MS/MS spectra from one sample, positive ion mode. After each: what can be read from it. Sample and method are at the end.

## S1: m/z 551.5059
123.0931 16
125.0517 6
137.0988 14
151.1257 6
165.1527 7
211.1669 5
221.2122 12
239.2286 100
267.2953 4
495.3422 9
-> The ion is C35H67O4+. A better scan would help confirm this. Much of the strong signal is not assigned to this ion. Elutes at 23.3 min.

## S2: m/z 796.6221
97.1016 2
146.9825 65 C2H5NaO4P+
591.5739 49 C39H75O3+
612.5681 2
613.5567 24
736.5381 6
737.5488 100 C41H79NaO7P+ (C3H9N lost)
796.6158 15 C44H88NNaO7P+ (precursor)
-> Tentative composition C44H88NNaO7P+. Class: Glycerophospholipids. Elutes at 23.0 min.

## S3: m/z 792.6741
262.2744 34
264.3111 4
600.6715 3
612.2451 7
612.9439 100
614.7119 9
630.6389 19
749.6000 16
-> The ion is C48H90NO7+. A better scan would help confirm this. Much of the strong signal is not assigned to this ion. Elutes at 23.8 min.

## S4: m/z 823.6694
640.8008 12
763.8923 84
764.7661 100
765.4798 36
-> The ion is C46H93N2NaO6P+. A better scan would help confirm this. Much of the strong signal is not assigned to this ion. Elutes at 24.0 min.

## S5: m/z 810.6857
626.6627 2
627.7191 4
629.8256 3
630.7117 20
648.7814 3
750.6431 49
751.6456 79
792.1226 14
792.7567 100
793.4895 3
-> Tentative composition C48H92NO8+. A better scan would help confirm this. Much of the strong signal is not assigned to this ion. Elutes at 23.6 min.

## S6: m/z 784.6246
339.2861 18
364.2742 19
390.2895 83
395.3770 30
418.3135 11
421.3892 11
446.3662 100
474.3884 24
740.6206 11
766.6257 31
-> Tentative composition C45H87NO7P+. Elutes at 24.1 min.

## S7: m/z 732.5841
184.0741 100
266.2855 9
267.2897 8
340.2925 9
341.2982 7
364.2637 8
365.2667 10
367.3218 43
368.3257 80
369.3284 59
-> Tentative composition C41H81NO7P+. The selected precursor is its M+2 isotope peak. Elutes at 23.1 min.

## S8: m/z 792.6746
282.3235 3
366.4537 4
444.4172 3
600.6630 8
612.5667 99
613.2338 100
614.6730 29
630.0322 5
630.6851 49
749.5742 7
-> The ion is C48H90NO7+. A better scan would help confirm this. Elutes at 23.6 min.

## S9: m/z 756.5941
339.3504 9
364.3366 45
367.3812 28
390.3395 100 C25H44NO2+
392.3701 6
393.4077 21
418.3705 36 C27H48NO2+
712.6396 34
713.6194 16
738.6929 21
-> Probably PE O-38:3, C43H82NO7P, as [M+H]+. A better scan would help confirm this. Elutes at 23.2 min.

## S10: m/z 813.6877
184.0388 100 C4H11NO5P+
753.6166 12
754.5852 4
795.6855 18
-> Probably SM 42:2;O2, C47H93N2O6P, as [M+H]+. A better scan would help confirm this. Elutes at 23.5 min.

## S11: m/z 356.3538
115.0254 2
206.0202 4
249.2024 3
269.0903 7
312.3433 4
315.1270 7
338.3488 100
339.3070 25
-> Tentative composition C22H46NO2+. Much of the strong signal is not assigned to this ion. Elutes at 23.7 min.

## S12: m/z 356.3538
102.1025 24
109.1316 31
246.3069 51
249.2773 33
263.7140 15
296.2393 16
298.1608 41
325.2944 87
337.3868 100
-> Tentative composition C22H46NO2+. Elutes at 23.3 min.

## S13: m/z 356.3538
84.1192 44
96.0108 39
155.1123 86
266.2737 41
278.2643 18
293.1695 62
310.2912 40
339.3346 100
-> The ion is C22H46NO2+. Much of the strong signal is not assigned to this ion. Elutes at 23.8 min.

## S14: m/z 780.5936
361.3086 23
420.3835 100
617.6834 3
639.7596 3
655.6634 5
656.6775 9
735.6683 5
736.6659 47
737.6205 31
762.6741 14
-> Tentative composition C45H83NO7P+. Elutes at 23.3 min.

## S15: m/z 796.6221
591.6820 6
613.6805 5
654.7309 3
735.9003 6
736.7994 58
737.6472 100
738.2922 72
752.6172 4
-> Tentative composition C44H88NNaO7P+. A better scan would help confirm this. Much of the strong signal is not assigned to this ion. Elutes at 23.0 min.

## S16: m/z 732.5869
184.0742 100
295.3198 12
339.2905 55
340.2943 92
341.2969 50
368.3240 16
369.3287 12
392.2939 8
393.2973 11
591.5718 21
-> Tentative composition C41H81NO7P+. The selected precursor is its M+2 isotope peak. Elutes at 23.2 min.

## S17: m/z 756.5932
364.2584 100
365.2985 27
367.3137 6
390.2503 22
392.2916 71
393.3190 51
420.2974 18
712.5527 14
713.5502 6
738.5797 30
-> Tentative composition C43H83NO7P+. Elutes at 23.4 min.

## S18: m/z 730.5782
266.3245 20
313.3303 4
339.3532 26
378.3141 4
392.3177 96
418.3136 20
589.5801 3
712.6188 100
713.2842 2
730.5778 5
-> Tentative composition C41H81NO7P+. A better scan would help confirm this. Much of the strong signal is not assigned to this ion. Elutes at 23.0 min.

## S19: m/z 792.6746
252.2701 12 C17H34N+
264.2701 100 C18H34N+
265.2735 6
282.2807 12 C18H36NO+
612.6115 3
614.6268 4
630.6219 3
-> Probably HexCer 42:2;O2, C48H91NO8, as [M+H-H2O]+. Elutes at 23.6 min.

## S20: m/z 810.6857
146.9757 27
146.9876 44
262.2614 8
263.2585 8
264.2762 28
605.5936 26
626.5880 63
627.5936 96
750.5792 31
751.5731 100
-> Tentative composition C48H92NO8+. Much of the strong signal is not assigned to this ion. Elutes at 23.6 min.

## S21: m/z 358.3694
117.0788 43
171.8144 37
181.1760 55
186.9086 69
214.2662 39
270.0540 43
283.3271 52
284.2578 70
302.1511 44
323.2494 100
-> Tentative composition C22H48NO2+. Elutes at 23.8 min.

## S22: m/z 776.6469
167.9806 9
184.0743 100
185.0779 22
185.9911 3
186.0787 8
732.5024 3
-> Probably PC O-36:1, C44H88NO7P, as [M+H]+. The selected precursor is its M+2 isotope peak. Elutes at 23.2 min.

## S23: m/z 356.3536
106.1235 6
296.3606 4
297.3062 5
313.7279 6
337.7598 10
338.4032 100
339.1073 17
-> Tentative composition C22H46NO2+. Much of the strong signal is not assigned to this ion. Elutes at 23.5 min.

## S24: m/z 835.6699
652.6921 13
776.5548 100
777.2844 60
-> The ion is C47H93N2NaO6P+. A better scan would help confirm this. Much of the strong signal is not assigned to this ion. Elutes at 23.6 min.

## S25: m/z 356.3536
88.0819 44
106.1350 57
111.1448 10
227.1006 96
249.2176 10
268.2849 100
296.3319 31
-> Ion C22H46NO2+, likely [M+H]+ of C22H45NO2; structure open. Much of the strong signal is not assigned to this ion. Elutes at 24.1 min.

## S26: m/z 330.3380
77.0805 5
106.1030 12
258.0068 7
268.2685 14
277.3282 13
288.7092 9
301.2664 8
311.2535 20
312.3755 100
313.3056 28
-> Tentative composition C20H44NO2+. Much of the strong signal is not assigned to this ion. Elutes at 23.7 min.

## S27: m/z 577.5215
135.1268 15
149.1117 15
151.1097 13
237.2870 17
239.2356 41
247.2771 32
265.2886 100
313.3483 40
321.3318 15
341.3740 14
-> Tentative composition C37H69O4+. Elutes at 23.6 min.

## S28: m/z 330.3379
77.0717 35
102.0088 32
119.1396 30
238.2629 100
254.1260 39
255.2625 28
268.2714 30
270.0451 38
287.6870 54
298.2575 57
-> Tentative composition C20H44NO2+. Much of the strong signal is not assigned to this ion. Elutes at 24.1 min.

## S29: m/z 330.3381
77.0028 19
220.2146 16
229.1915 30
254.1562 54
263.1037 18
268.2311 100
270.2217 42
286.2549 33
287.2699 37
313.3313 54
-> Tentative composition C20H44NO2+. Much of the strong signal is not assigned to this ion. Elutes at 23.6 min.

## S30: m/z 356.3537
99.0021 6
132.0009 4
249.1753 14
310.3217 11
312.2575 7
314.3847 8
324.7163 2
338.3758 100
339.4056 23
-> Tentative composition C22H46NO2+. Much of the strong signal is not assigned to this ion. Elutes at 23.1 min.

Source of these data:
Organism or sample type: Homo sapiens
Acquired on: LTQ Orbitrap Velos
Study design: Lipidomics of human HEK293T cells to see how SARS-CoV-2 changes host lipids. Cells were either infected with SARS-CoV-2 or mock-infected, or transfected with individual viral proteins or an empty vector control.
Sample: time: 48 h; treatment: viral protein orf7a plasmid; material: cells; strain: HEK293T
Study: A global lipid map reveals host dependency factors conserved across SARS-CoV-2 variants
